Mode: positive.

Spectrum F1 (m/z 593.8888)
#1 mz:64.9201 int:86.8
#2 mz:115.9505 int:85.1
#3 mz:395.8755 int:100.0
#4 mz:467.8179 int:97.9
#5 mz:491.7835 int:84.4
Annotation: Reads as inorganic or metal-containing ion. (p = 0.65). Retention 6.6 min. Collision energy 30.

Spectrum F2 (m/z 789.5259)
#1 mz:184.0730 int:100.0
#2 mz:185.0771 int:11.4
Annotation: Ion formula probably C45H75NO8P+. Retention 6.1 min. Collision energy 30.

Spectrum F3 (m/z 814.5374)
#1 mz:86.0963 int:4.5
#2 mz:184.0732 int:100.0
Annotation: Ion formula probably C47H77NO8P+. Retention 6.6 min. Collision energy 30.
Peak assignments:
- 86.0963 C5H12N+
- 184.0732 C5H15NO4P+

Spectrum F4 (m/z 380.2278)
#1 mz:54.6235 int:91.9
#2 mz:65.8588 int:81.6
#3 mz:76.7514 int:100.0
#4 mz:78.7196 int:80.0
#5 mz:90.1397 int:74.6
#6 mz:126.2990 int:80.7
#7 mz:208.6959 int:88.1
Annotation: Ion formula probably C17H34NO8+. Another ion of the same compound would help confirm this. Some main peaks are unassigned, so the spectrum may be mixed. Retention 6.7 min. Collision energy 30.

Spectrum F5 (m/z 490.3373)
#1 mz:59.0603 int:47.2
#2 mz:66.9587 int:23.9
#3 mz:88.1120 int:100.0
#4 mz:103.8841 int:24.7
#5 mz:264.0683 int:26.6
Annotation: By mass alone: 88.1120 C5H14N+, 59.0603 C2H7N2+. The spectrum may be mixed. Retention 6.4 min. Collision energy 30.

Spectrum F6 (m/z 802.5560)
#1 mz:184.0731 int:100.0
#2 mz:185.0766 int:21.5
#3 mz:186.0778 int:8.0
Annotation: Ion formula probably C43H81NO10P+. The spectrum may be mixed. Retention 6.2 min. Collision energy 30.
Peak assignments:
- 184.0731 C5H15NO4P+

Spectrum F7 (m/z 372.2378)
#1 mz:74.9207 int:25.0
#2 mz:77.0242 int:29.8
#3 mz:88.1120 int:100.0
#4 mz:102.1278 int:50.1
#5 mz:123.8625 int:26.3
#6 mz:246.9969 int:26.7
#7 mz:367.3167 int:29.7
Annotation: By mass alone: 102.1278 C6H16N+, 88.1120 C5H14N+. The spectrum may be mixed. Retention 6.1 min. Collision energy 30.

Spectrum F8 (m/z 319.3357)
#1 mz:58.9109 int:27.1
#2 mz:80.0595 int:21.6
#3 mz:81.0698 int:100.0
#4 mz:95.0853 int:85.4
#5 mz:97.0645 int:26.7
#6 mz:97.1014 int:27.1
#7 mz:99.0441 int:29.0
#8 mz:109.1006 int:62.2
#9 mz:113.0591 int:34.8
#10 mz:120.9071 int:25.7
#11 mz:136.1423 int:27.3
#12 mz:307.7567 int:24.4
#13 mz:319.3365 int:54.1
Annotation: Ion formula probably C23H43+. This scan alone may not settle the call. (p = 0.71). Retention 6.3 min. Collision energy 30.
Peak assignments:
- 81.0698 C6H9+
- 95.0853 C7H11+
- 97.1014 C7H13+
- 109.1006 C8H13+
- 319.3365 precursor

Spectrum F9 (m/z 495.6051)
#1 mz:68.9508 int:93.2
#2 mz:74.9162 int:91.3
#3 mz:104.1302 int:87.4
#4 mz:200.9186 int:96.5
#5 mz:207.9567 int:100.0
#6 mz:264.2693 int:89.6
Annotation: Reads as inorganic or metal-containing ion. (p = 0.65). Retention 6.7 min. Collision energy 30.

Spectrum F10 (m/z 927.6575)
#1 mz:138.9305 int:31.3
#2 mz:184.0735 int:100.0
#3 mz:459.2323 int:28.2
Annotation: Ion formula probably C54H92N2O8P+. Retention 6.5 min. Collision energy 30.
Peak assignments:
- 184.0735 C5H15NO4P+
- 459.2323 C33H31O2+

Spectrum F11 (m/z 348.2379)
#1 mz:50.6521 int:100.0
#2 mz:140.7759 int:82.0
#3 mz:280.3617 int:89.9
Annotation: Ion formula probably C17H34NO6+. This scan alone may not settle the call. Some main peaks are unassigned, so the spectrum may be mixed. The spectrum may be mixed. Retention 6.7 min. Collision energy 30.

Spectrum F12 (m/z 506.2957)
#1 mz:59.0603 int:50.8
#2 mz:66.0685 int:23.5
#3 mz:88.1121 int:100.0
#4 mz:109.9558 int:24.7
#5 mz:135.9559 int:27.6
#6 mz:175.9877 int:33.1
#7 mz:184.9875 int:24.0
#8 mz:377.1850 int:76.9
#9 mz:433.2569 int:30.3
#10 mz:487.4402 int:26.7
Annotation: By mass alone: 88.1121 C5H14N+, 59.0603 C2H7N2+. The spectrum may be mixed. Retention 6.0 min. Collision energy 30.

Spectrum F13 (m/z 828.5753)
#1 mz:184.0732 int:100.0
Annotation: Ion formula probably C45H83NO10P+. (p = 0.53). Retention 6.0 min. Collision energy 30.
Peak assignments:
- 184.0732 C5H15NO4P+

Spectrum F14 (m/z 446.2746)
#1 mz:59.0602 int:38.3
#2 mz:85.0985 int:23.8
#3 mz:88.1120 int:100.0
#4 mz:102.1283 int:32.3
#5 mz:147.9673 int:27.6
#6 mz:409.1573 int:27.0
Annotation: By mass alone: 88.1120 C5H14N+, 59.0602 C2H7N2+. The spectrum may be mixed. Retention 6.2 min. Collision energy 30.

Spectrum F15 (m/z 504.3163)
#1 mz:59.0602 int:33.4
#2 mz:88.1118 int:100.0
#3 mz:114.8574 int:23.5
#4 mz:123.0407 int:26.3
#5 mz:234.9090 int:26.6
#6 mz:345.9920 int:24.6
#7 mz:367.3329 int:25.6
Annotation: By mass alone: 88.1118 C5H14N+, 59.0602 C2H7N2+. The spectrum may be mixed. Retention 6.3 min. Collision energy 30.

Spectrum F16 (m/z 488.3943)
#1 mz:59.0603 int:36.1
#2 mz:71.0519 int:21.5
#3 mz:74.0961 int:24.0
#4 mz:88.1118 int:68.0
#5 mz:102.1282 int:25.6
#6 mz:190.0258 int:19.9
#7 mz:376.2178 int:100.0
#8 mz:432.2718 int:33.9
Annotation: By mass alone: 88.1118 C5H14N+, 74.0961 C4H12N+, 59.0603 C2H7N2+. Retention 6.4 min. Collision energy 30.

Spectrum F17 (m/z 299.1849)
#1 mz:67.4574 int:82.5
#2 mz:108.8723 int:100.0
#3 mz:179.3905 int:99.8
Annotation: Ion formula probably C16H27O5+. Another ion of the same compound would help confirm this. Some main peaks are unassigned, so the spectrum may be mixed. The spectrum may be mixed. Retention 6.5 min. Collision energy 30.

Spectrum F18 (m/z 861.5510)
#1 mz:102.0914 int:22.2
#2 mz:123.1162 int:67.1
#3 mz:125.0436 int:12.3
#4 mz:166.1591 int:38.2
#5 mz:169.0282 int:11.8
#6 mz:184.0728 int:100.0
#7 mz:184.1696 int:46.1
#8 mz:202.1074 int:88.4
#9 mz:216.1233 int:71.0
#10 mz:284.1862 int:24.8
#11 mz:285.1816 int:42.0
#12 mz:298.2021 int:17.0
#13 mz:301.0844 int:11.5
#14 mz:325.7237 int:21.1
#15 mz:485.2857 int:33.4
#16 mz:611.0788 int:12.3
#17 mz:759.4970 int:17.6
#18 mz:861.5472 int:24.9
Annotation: By mass alone: 166.1591 C11H20N+, 123.1162 C9H15+, 102.0914 C5H12NO+. The spectrum may be mixed. Retention 6.1 min. Collision energy 30.

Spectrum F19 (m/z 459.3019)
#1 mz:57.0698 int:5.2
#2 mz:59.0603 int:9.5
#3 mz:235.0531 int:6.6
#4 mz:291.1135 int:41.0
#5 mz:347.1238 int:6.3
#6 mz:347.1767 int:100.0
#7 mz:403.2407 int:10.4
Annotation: Ion formula probably C28H44O3P+. (p = 0.78). Retention 6.0 min. Collision energy 30.
Peak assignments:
- 57.0698 C4H9+
- 291.1135 C16H20O3P+
- 347.1767 C20H28O3P+
Structure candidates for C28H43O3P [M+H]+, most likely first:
- 45% bis(2,4-ditert-butylphenyl) hydrogen phosphite, CC(C)(C)c1ccc(OP(O)Oc2ccc(C(C)(C)C)cc2C(C)(C)C)c(C(C)(C)C)c1
- 55% none of these

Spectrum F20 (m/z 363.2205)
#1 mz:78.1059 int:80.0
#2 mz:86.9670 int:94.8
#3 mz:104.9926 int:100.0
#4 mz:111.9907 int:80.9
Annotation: Ion formula probably C17H32NO7+. The selected precursor is its M+1 isotope peak. Retention 6.7 min. Collision energy 30.

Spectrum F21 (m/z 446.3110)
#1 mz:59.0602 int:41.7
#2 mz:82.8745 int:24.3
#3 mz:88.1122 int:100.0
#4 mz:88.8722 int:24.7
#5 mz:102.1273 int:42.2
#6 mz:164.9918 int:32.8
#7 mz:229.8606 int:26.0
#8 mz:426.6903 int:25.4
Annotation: By mass alone: 102.1273 C6H16N+, 88.1122 C5H14N+, 59.0602 C2H7N2+. The spectrum may be mixed. Retention 6.4 min. Collision energy 30.

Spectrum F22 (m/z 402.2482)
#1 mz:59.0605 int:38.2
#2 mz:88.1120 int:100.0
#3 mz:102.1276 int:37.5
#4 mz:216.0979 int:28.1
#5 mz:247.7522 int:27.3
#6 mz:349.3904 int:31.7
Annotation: Ion formula probably C20H36NO7+. Another ion of the same compound would help confirm this. (p = 0.64) The spectrum may be mixed. Retention 6.3 min. Collision energy 30.
Peak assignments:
- 88.1120 C5H14N+
- 102.1276 C6H16N+

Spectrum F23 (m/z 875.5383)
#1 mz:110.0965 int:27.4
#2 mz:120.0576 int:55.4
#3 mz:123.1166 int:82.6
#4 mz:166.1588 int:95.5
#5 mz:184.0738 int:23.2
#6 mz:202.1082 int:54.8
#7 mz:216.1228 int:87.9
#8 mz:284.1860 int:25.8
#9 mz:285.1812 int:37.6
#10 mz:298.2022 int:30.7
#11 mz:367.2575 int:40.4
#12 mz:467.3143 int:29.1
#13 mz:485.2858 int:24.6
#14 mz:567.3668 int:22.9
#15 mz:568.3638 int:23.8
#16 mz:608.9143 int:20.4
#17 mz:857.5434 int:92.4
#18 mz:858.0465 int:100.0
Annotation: By mass alone: 166.1588 C11H20N+, 123.1166 C9H15+, 110.0965 C7H12N+. The spectrum may be mixed. Retention 6.7 min. Collision energy 30.

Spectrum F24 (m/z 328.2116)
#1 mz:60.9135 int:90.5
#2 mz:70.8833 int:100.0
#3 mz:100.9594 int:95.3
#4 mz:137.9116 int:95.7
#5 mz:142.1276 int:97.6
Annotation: Ion formula probably C17H30NO5+. Another ion of the same compound would help confirm this. Some main peaks are unassigned, so the spectrum may be mixed. The spectrum may be mixed. Retention 6.0 min. Collision energy 30.

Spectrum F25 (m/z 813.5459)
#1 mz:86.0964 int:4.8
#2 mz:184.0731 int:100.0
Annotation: Ion formula probably C44H79NO10P+. The selected precursor is its M+1 isotope peak. (p = 0.90). Retention 6.5 min. Collision energy 30.

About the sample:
Acquired on: Thermo Orbitrap ID-X Tribrid
Method: positive mode lipidomics, C18
Run type: pooled QC
Run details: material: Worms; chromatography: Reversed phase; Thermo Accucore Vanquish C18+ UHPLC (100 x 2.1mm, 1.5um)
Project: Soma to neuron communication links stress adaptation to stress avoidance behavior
